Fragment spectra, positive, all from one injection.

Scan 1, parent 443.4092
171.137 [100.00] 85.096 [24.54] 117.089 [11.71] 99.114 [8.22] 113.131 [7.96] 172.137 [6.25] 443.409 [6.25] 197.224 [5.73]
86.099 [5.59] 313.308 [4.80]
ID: Candidate ion formulas, none certain: C27H55O4+ (score 0.66, explains 54%). If right, neutral C27H54O4, [M+H]+. Under C27H55O4+: fragments: 313.308 C20H41O2+, 197.224 C14H29+, 171.137 C10H19O2+, 117.089 C6H13O2+, 113.131 C8H17+. Retention time: 438 s.

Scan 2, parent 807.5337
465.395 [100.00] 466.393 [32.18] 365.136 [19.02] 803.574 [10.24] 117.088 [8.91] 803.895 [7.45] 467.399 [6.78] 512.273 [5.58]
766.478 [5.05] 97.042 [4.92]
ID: Tentative composition C44H81KO8P+. This ion alone may not settle the call. Estimated probability 0.68. Retention time: 438 s.

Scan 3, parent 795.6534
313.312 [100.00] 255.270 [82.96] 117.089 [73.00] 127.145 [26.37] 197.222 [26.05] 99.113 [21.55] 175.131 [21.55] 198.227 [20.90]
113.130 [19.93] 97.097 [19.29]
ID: No confident match or formula. Retention time: 431 s.

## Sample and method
Species: Homo sapiens
Instrument: maXis
Material: skin
Clinical group: healthy
Title: DrugMetabolism
Keywords: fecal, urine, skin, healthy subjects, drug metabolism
